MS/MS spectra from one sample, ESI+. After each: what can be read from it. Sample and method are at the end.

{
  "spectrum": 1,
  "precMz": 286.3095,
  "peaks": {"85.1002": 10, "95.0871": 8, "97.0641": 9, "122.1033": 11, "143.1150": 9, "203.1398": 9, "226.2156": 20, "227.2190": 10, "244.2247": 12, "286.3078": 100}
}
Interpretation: Best ion formula, uncertain: C18H40NO+. A better scan would help confirm this. Elutes at 370 s.

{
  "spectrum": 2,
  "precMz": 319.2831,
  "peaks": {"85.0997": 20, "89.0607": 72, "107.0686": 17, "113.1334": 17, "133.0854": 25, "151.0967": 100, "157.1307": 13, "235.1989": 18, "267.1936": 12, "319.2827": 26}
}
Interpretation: Best ion formula, uncertain: C18H39O4+. A better scan would help confirm this. Elutes at 358 s.

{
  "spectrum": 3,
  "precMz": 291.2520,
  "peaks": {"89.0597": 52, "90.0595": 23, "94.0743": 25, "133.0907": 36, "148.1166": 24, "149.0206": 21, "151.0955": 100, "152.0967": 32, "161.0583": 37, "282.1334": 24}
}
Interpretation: Best ion formula, uncertain: C16H35O4+. Some main peaks are unassigned, so the spectrum may be mixed. Elutes at 362 s.

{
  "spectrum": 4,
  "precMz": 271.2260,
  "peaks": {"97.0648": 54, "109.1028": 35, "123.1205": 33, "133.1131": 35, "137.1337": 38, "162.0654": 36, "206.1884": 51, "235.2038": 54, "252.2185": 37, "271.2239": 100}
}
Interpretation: Best ion formula, uncertain: C16H31O3+. Some main peaks are unassigned, so the spectrum may be mixed. Elutes at 367 s.

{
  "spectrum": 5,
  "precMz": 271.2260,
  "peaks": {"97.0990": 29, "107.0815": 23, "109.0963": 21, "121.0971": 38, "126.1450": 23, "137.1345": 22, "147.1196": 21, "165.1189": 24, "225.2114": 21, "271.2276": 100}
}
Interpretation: Best ion formula, uncertain: C16H31O3+. Some main peaks are unassigned, so the spectrum may be mixed. Elutes at 368 s.

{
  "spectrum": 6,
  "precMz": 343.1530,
  "peaks": {"105.0337": [28, "C7H5O+"], "106.0374": 2, "137.1384": 1, "145.0621": 2, "148.8188": 1, "163.0752": [100, "C10H11O2+"], "164.0793": 11, "165.0844": 2, "241.2189": 2, "323.2448": 1}
}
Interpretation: Best ion formula, uncertain: C20H23O5+. A better scan would help confirm this. (p = 0.78). Elutes at 374 s.

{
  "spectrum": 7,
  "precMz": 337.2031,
  "peaks": {"81.0694": [16, "C6H9+"], "95.0874": 27, "99.1155": [21, "C7H15+"], "109.0987": 20, "111.1147": 14, "113.1311": [12, "C8H17+"], "123.1132": 17, "193.1909": 10, "211.2043": [100, "C14H27O+"], "212.2101": 18}
}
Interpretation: Best ion formula, uncertain: C16H33O5S+. (p = 0.57). Elutes at 358 s.
Chance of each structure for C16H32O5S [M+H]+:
  0.13 2-hydroxyethylsulfonyl tetradecanoate, CCCCCCCCCCCCCC(=O)OS(=O)(=O)CCO
  0.10 2-tetradecanoyloxyethanesulfonic acid, CCCCCCCCCCCCCC(=O)OCCS(=O)(=O)O
  0.04 1-hydroxyethylsulfonyl tetradecanoate, CCCCCCCCCCCCCC(=O)OS(=O)(=O)C(C)O
  0.73 something else

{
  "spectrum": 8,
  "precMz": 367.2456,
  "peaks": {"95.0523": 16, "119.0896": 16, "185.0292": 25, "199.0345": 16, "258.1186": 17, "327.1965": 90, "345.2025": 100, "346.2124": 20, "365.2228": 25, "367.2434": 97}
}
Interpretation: Best ion formula, uncertain: C19H36NaO5+. This ion alone may not settle the call. Some main peaks are unassigned, so the spectrum may be mixed. Elutes at 348 s.

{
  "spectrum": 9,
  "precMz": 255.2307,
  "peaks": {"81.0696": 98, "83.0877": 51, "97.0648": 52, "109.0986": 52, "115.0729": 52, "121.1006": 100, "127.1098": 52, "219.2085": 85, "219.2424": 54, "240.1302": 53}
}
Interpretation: The ion is C16H31O2+. Some main peaks are unassigned, so the spectrum may be mixed. Elutes at 369 s.

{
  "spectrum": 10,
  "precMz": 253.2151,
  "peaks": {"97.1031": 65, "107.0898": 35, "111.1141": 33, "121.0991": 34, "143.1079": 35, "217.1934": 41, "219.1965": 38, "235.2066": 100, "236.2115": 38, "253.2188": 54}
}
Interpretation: Losses from the precursor: 2 H2O to 217.1934. Elutes at 352 s.

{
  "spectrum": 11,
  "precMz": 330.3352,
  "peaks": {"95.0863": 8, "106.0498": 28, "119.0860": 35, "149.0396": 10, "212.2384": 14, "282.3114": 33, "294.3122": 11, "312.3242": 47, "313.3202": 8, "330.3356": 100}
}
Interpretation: Best ion formula, uncertain: C20H44NO2+. Elutes at 379 s.

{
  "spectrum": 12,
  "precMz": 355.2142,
  "peaks": {"89.0594": [8, "C4H9O2+"], "99.1182": 6, "107.0695": [100, "C4H11O3+"], "108.0711": 7, "144.0259": 10, "187.0230": 18, "212.2080": 6, "229.2169": [12, "C14H29O2+"], "275.2578": [10, "C16H35O3+"], "337.2758": 8}
}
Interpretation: [M+H]+ of C16H34O6S; probably 2-(2-dodecoxyethoxy)ethyl hydrogen sulfate, CCCCCCCCCCCCOCCOCCOS(=O)(=O)O or a near isomer. Likely class: Organic sulfuric acids and derivatives. A better scan would help confirm this. (p = 0.71). Elutes at 355 s.
Chance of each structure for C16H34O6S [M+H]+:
  0.71 2-(2-dodecoxyethoxy)ethyl hydrogen sulfate, CCCCCCCCCCCCOCCOCCOS(=O)(=O)O
  0.29 something else

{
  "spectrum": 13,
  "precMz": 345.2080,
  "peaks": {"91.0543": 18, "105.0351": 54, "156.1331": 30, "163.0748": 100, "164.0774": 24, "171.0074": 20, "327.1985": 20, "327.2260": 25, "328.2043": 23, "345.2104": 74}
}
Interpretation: Losses from the precursor: H2O to 327.1985. Small ions: 91.0543 C7H7+. Often a marker: 91.0543 (benzyl or tropylium); isomers are possible. Elutes at 365 s.

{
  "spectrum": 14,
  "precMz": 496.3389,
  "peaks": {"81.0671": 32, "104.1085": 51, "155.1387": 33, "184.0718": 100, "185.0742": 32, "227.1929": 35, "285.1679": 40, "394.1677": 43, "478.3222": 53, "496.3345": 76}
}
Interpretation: Best ion formula, uncertain: C24H51NO7P+. Some main peaks are unassigned, so the spectrum may be mixed. Elutes at 363 s.

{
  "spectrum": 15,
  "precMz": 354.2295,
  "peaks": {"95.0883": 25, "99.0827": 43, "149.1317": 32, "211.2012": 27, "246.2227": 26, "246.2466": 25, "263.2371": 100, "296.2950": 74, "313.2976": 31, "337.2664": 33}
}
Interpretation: Small ions: 149.1317 C11H17+. Elutes at 361 s.

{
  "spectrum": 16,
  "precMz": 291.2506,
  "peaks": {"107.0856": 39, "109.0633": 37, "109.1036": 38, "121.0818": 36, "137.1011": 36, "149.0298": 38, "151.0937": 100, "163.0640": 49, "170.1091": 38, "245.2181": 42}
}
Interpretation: Best ion formula, uncertain: C16H35O4+. A better scan would help confirm this. Some main peaks are unassigned, so the spectrum may be mixed. Elutes at 365 s.

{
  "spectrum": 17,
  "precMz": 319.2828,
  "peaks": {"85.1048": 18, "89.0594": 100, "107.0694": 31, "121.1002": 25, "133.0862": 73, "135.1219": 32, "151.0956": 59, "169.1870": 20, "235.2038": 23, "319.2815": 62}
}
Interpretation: Likely formula C18H38O4 ([M+H]+, ion C18H39O4+). Some main peaks are unassigned, so the spectrum may be mixed. Elutes at 356 s.

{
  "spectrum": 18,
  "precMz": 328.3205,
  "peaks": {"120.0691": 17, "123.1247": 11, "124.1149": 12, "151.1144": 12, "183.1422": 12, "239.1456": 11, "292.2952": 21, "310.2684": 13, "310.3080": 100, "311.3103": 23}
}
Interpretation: The ion is C20H42NO2+. Elutes at 372 s.

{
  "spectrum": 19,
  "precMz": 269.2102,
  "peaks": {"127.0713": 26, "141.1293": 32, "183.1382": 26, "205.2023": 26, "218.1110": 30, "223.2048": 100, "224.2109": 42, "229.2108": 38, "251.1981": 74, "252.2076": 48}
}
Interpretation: The ion is C16H29O3+. Some main peaks are unassigned, so the spectrum may be mixed. Elutes at 362 s.

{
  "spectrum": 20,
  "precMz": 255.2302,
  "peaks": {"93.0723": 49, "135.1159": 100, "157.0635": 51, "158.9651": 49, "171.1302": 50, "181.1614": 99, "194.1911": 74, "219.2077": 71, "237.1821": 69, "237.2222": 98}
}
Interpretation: Best ion formula, uncertain: C16H31O2+. Some main peaks are unassigned, so the spectrum may be mixed. Elutes at 351 s.

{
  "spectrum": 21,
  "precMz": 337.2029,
  "peaks": {"81.0718": 12, "85.0992": 19, "95.0858": [48, "C7H11+"], "109.0999": [38, "C8H13+"], "111.1163": [15, "C8H15+"], "123.1166": [12, "C9H15+"], "137.1312": [12, "C10H17+"], "193.2001": 17, "211.2052": [100, "C14H27O+"], "212.2065": 29}
}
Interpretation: Best ion formula, uncertain: C16H33O5S+. This ion alone may not settle the call. (p = 0.87). Elutes at 355 s.

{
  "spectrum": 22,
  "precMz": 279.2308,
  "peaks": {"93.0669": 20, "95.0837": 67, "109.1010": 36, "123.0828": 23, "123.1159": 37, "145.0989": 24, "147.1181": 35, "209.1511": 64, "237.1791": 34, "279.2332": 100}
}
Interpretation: The ion is C18H31O2+. A better scan would help confirm this. Some main peaks are unassigned, so the spectrum may be mixed. Elutes at 363 s.

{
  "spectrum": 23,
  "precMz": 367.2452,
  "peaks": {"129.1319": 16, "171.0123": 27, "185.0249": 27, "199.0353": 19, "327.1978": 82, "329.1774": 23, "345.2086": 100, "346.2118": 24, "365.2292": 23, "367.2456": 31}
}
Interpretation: Best ion formula, uncertain: C19H36NaO5+. This ion alone may not settle the call. Some main peaks are unassigned, so the spectrum may be mixed. Elutes at 350 s.

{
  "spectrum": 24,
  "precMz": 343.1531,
  "peaks": {"91.0534": [5, "C7H7+"], "105.0328": [37, "C7H5O+"], "157.0610": 5, "159.1481": 5, "163.0745": [100, "C10H11O2+"], "164.0767": 15, "167.1445": 5, "195.1758": 7, "296.2888": 7, "327.1938": 5}
}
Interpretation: [M+H]+ of C20H22O5; best candidate, uncertain: Di(propylene glycol) dibenzoate, CC(COCC(C)OC(=O)c1ccccc1)OC(=O)c1ccccc1. Likely class: Benzene and substituted derivatives. (p = 0.54). Elutes at 366 s.
Chance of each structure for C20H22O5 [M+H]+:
  0.54 Di(propylene glycol) dibenzoate, CC(COCC(C)OC(=O)c1ccccc1)OC(=O)c1ccccc1
  0.08 2-(2-benzoyloxypropoxy)propyl benzoate, CC(COC(=O)c1ccccc1)OCC(C)OC(=O)c1ccccc1
  0.06 3-(3-benzoyloxypropoxy)propyl benzoate, O=C(OCCCOCCCOC(=O)c1ccccc1)c1ccccc1
  0.32 something else

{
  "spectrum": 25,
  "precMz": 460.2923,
  "peaks": {"89.0618": 11, "133.0860": [14, "C6H13O3+"], "195.1221": [7, "C8H19O5+"], "363.3096": [100, "C20H43O5+"], "364.3156": 23, "371.1570": 6, "380.3317": 13, "380.4185": 8, "381.3384": 10, "392.1730": 6}
}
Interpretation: Best ion formula, uncertain: C20H46NO8S+. This ion alone may not settle the call. (p = 0.54). Elutes at 366 s.

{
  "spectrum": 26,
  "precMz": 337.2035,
  "peaks": {"83.0846": [9, "C6H11+"], "85.1001": [10, "C6H13+"], "95.0853": [22, "C7H11+"], "97.1016": [10, "C7H13+"], "99.1143": 18, "109.1007": [35, "C8H13+"], "137.1320": [10, "C10H17+"], "211.2039": [100, "C14H27O+"], "212.2059": 14, "319.2903": 11}
}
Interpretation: Best ion formula, uncertain: C16H33O5S+. (p = 0.64). Elutes at 357 s.

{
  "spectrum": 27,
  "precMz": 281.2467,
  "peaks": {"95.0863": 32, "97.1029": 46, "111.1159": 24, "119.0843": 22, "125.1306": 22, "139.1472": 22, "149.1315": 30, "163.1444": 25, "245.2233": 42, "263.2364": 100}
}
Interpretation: The ion is C18H33O2+. Elutes at 383 s.

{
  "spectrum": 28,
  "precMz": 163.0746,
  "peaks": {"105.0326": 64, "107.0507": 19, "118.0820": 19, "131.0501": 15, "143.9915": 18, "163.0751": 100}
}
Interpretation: Likely formula C10H10O2 ([M+H]+, ion C10H11O2+). Elutes at 367 s.

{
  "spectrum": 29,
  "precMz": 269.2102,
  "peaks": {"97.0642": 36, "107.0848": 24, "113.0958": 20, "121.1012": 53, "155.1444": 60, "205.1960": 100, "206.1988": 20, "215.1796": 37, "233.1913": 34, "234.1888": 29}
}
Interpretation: Best ion formula, uncertain: C16H29O3+. A better scan would help confirm this. Elutes at 369 s.

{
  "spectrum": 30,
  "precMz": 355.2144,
  "peaks": {"85.1002": 3, "89.0592": [10, "C4H9O2+"], "99.1192": 2, "107.0708": [100, "C4H11O3+"], "108.0733": 5, "125.0824": 2, "187.0268": [10, "C4H11O6S+"], "275.2570": [11, "C16H35O3+"], "276.2573": 4, "355.2156": [2, "C16H35O6S+ (precursor)"]}
}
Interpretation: [M+H]+ of C16H34O6S; probably 2-(2-dodecoxyethoxy)ethyl hydrogen sulfate, CCCCCCCCCCCCOCCOCCOS(=O)(=O)O or a near isomer. (p = 0.75). Elutes at 353 s.
Chance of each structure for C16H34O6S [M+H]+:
  0.75 2-(2-dodecoxyethoxy)ethyl hydrogen sulfate, CCCCCCCCCCCCOCCOCCOS(=O)(=O)O
  0.25 something else

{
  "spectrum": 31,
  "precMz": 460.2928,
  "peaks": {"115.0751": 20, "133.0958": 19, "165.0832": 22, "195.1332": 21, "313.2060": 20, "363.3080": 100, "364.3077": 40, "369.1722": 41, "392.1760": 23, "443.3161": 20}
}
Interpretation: The ion is C20H46NO8S+. A better scan would help confirm this. Some main peaks are unassigned, so the spectrum may be mixed. Elutes at 371 s.

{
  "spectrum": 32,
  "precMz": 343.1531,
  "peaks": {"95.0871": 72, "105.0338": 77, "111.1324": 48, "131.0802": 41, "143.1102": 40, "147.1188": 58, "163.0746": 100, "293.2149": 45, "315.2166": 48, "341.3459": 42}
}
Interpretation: Best ion formula, uncertain: C20H23O5+. Some main peaks are unassigned, so the spectrum may be mixed. Elutes at 368 s.

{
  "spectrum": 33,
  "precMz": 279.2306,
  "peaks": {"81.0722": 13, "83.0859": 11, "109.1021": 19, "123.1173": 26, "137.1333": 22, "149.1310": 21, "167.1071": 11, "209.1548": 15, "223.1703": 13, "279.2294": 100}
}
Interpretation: The ion is C18H31O2+. A better scan would help confirm this. Elutes at 366 s.

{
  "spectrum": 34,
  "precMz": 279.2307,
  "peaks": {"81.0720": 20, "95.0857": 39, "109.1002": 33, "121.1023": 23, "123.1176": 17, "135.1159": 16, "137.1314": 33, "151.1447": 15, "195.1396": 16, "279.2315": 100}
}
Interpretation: The ion is C18H31O2+. A better scan would help confirm this. Elutes at 364 s.

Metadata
Species: Homo sapiens
Instrument: maXis
Run details: clinical group: healthy; material: skin swab, middle finger; method: C18 reverse phase, ESI positive, maXis Impact HD; extract: ethanol-water (1:1)
Title: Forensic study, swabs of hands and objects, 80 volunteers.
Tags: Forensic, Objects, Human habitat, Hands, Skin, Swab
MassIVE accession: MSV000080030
